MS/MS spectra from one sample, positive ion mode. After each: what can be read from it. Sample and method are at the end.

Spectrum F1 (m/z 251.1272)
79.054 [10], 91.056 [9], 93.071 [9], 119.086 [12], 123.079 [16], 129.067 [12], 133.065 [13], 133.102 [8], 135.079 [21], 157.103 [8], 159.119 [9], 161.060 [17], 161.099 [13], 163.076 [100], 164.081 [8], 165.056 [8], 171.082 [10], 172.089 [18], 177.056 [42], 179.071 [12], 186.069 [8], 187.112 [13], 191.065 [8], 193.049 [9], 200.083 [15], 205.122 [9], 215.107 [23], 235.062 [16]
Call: C14H19O4+; most likely C14H18O4 as [M+H]+. No structure assigned. Confidence 0.82. Eluted at 4.1 min.
Peak assignments: 215.107 C14H15O2+ (2 H2O lost); 205.122 C13H17O2+ (CH2O2 lost); 193.049 C10H9O4+ (C4H10 lost); 187.112 C13H15O+ (CH2O2 + H2O lost); 177.056 C10H9O3+ (C4H10O lost); 171.082 C12H11O+ (C2H8O3 lost); 165.056 C9H9O3+ (C5H10O lost); 163.076 C10H11O2+ (C4H8O2 lost); 161.060 C10H9O2+ (C4H10O2 lost); 159.119 C12H15+ (C2H4O4 lost); 157.103 C12H13+ (C2H6O4 lost); 133.102 C10H13+; 133.065 C9H9O+; 123.079 C8H11O+; 119.086 C9H11+; 93.071 C7H9+; 91.056 C7H7+; 79.054 C6H7+
Chance of each structure for C14H18O4 [M+H]+: illioliganone A, C=CCC1=CC2(O)CC(O)C(C)(C)C(C1=O)C2=O 0.13; something else 0.87

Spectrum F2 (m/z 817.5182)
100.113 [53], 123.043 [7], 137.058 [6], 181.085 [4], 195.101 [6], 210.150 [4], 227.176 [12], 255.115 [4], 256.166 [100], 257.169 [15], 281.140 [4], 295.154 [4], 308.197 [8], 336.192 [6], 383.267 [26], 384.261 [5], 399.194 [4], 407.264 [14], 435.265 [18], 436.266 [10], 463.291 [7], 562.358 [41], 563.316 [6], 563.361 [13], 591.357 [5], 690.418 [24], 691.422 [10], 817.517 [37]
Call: Ion formula probably C41H69N8O9+. Confidence 0.66. Eluted at 4.7 min.
Peak assignments: 817.517 C41H69N8O9+ precursor; 308.197 C16H26N3O3+; 256.166 C12H22N3O3+; 227.176 C12H23N2O2+; 210.150 C12H20NO2+; 100.113 C6H14N+

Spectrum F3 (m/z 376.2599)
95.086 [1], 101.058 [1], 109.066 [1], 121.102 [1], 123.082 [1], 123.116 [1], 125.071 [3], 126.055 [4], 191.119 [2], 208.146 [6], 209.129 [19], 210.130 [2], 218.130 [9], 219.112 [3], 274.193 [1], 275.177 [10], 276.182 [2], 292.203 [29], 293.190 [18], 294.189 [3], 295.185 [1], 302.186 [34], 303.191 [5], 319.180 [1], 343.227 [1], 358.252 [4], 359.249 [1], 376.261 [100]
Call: [M+H]+ of C21H33N3O3, probably CC(C)(C)C(=O)Nc1cc(NC(=O)C(C)(C)C)cc(NC(=O)C(C)(C)C)c1. Class: Benzene and substituted derivatives. Confidence 0.70. Eluted at 4.4 min.
Peak assignments: 376.261 C21H34N3O3+ precursor; 358.252 C21H32N3O2+ (H2O lost); 302.186 C17H24N3O2+ (C4H10O lost); 294.189 C20H24NO+ (CH10N2O2 lost); 292.203 C16H26N3O2+ (C5H8O lost); 275.177 C16H23N2O2+; 219.112 C12H15N2O2+; 218.130 C12H16N3O+; 209.129 C11H17N2O2+; 208.146 C11H18N3O+; 191.119 C11H15N2O+; 126.055 C6H8NO2+; 125.071 C6H9N2O+
Chance of each structure for C21H33N3O3 [M+H]+: CC(C)(C)C(=O)Nc1cc(NC(=O)C(C)(C)C)cc(NC(=O)C(C)(C)C)c1 0.70; something else 0.30

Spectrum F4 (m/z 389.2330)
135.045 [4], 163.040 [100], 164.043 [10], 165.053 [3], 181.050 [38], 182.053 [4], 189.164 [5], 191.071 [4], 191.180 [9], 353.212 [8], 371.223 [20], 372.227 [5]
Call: Tentatively Mer-NF5003E, CC1CCC2C(C)(C)C(O)CCC2(C)C12Cc1c(O)cc(CO)c(C=O)c1O2 or a related isomer (C23H32O5, [M+H]+). Confidence 0.62. Eluted at 4.4 min.
Peak assignments: 371.223 C23H31O4+ (H2O lost); 353.212 C23H29O3+ (2 H2O lost); 191.180 C14H23+; 191.071 C11H11O3+; 189.164 C14H21+; 181.050 C9H9O4+; 163.040 C9H7O3+
Chance of each structure for C23H32O5 [M+H]+: Mer-NF5003E, CC1CCC2C(C)(C)C(O)CCC2(C)C12Cc1c(O)cc(CO)c(C=O)c1O2 0.36; Myrothecisin D, CC1CCC2C(=CCC(O)C2(C)C)C1(C)Cc1c(O)cc(CO)c(C=O)c1O 0.19; CC1CCC2C(C)(C)C(O)CCC2(C)C12Cc1c(cc(CO)c(C=O)c1O)O2 0.13; something else 0.32

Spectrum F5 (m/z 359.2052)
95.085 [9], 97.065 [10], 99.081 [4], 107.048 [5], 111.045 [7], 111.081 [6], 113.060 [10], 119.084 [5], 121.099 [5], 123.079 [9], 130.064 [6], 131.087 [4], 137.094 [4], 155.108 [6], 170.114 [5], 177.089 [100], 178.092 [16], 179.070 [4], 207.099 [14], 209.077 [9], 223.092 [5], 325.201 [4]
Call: Ion formula probably C22H31O2S+. This scan alone may not settle the call. Much of the strong signal is not assigned to this ion. Eluted at 3.7 min.

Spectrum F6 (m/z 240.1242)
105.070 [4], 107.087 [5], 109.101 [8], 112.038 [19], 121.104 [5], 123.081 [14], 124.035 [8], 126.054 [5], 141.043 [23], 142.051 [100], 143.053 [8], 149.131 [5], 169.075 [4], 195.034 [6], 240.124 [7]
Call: Tentatively Dihydroisoflavipucine, Cc1cc2c(c(=O)[nH]1)OC(C(O)CC(C)C)O2 (C12H17NO4, [M+H]+). Class: Pyridines and derivatives. Confidence 0.60. Eluted at 3.2 min.
Peak assignments: 240.124 C12H18NO4+ precursor; 142.051 C6H8NO3+ (C6H10O lost); 123.081 C8H11O+; 112.038 C5H6NO2+; 109.101 C8H13+; 107.087 C8H11+; 105.070 C8H9+
Chance of each structure for C12H17NO4 [M+H]+: Dihydroisoflavipucine, Cc1cc2c(c(=O)[nH]1)OC(C(O)CC(C)C)O2 0.60; something else 0.40

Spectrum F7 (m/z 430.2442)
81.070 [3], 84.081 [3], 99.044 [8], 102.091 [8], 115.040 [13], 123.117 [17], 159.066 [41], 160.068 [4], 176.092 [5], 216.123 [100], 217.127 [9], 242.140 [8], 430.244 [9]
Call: [M+H]+ of C21H35NO8, probably COC(=O)CCC(=O)OCCN1C(C)(C)CC(OC(=O)CCC(=O)OC)CC1(C)C. Class: Carboxylic acids and derivatives. Confidence 0.78. Eluted at 3.0 min.
Peak assignments: 430.244 C21H36NO8+ precursor; 242.140 C12H20NO4+; 216.123 C10H18NO4+; 176.092 C7H14NO4+; 159.066 C7H11O4+; 123.117 C9H15+; 115.040 C5H7O3+; 102.091 C5H12NO+; 99.044 C5H7O2+
Chance of each structure for C21H35NO8 [M+H]+: COC(=O)CCC(=O)OCCN1C(C)(C)CC(OC(=O)CCC(=O)OC)CC1(C)C 0.78; something else 0.22

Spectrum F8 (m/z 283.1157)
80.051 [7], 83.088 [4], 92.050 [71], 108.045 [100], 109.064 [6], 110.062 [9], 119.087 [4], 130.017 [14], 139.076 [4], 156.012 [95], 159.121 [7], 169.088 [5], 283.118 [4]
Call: Ion formula probably C14H19O6+. This ion alone may not settle the call. Much of the strong signal is not assigned to this ion. Eluted at 2.8 min.

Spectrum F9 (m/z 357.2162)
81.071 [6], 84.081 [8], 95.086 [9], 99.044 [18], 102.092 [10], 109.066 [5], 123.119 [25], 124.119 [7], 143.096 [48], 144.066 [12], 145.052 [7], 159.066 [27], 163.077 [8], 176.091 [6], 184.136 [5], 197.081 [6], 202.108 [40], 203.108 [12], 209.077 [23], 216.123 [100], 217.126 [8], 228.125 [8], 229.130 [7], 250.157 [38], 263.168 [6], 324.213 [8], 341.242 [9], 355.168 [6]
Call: Small ions: 84.081 C5H10N+, 81.071 C6H9+. Eluted at 3.0 min.

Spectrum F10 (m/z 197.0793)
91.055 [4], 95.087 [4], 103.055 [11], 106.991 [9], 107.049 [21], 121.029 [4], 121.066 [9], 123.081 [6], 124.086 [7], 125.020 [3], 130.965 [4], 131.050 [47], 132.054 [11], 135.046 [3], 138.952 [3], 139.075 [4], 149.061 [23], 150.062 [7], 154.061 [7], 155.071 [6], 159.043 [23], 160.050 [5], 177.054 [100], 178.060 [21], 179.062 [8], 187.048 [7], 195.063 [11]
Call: C10H13O4+; most likely C10H12O4 as [M+H]+. No structure assigned. Eluted at 2.5 min.

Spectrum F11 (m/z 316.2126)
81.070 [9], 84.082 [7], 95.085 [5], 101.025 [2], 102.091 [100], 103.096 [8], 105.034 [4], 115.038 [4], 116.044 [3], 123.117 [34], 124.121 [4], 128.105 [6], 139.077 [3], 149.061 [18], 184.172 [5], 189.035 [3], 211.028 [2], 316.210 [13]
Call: C16H30NO5+; most likely C16H29NO5 as [M+H]+. No structure assigned. Class: Fatty Acyls. Confidence 0.89. Eluted at 2.3 min.
Peak assignments: 316.210 C16H30NO5+ precursor; 184.172 C11H22NO+; 149.061 C9H9O2+; 123.117 C9H15+; 105.034 C7H5O+; 102.091 C5H12NO+; 95.085 C7H11+; 84.082 C5H10N+; 81.070 C6H9+
Chance of each structure for C16H29NO5 [M+H]+: COC(=O)CCC(=O)OCCN1C(C)(C)CC(O)CC1(C)C 0.11; CC1(C)CC(OC(=O)CCCC(=O)O)CC(C)(C)N1CCO (in silico) 0.03; COC(=O)CCC(=O)OC1CC(C)(C)N(CCO)C(C)(C)C1 (in silico) 0.03; something else 0.83

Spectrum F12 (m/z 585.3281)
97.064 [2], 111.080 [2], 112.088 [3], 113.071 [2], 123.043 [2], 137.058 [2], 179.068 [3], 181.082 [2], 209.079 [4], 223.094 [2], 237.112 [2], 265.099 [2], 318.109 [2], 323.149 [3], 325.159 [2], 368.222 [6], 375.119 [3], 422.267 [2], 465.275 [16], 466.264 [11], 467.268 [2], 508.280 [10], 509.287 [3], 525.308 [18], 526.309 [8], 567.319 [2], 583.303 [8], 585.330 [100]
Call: Formula candidates: C31H45N4O7+, score 0.16. Precursor loses H2O to 567.319, C2H4O2 to 525.308. Eluted at 3.9 min.

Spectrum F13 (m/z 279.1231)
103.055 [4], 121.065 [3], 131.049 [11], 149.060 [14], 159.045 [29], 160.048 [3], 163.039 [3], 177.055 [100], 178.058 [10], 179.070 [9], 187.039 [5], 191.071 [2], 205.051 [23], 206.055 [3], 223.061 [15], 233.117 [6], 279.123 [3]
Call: C15H19O5+; most likely C15H18O5 as [M+H]+. No structure assigned. Confidence 0.77. Eluted at 3.5 min.
Peak assignments: 279.123 C15H19O5+ precursor; 233.117 C14H17O3+ (CH2O2 lost); 223.061 C11H11O5+ (C4H8 lost); 205.051 C11H9O4+ (C4H10O lost); 177.055 C10H9O3+; 159.045 C10H7O2+; 149.060 C9H9O2+; 131.049 C9H7O+; 103.055 C8H7+

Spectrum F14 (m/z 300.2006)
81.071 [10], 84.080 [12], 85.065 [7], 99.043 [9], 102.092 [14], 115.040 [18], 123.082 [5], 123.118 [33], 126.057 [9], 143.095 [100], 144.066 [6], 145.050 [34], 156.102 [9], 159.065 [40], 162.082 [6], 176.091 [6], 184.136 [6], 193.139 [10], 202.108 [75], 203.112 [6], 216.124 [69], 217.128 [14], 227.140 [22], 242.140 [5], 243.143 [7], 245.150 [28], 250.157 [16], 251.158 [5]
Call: Small ions: 123.118 C9H15+, 84.080 C5H10N+, 81.071 C6H9+. Eluted at 2.6 min.

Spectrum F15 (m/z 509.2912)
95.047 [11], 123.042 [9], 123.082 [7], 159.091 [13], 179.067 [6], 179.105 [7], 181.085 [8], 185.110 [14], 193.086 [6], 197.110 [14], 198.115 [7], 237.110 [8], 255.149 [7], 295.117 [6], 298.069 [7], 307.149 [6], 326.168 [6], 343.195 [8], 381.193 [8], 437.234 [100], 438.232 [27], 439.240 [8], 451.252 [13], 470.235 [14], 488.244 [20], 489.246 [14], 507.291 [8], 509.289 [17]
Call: Ion formula probably C29H42NaO6+. This ion alone may not settle the call. Eluted at 4.6 min.

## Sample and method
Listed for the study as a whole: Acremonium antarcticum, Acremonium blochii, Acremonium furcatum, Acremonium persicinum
Instrument: impact HD
Preparation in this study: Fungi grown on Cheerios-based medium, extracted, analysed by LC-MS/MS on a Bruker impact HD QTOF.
Sample: method: LC-MS/MS, Bruker impact HD; medium: Cheerios-based medium
Project: Metabolomic fungi samples grown on a Cheerios-based medium
Tags: Metabolomic, fungi, Microbes, Cheerios
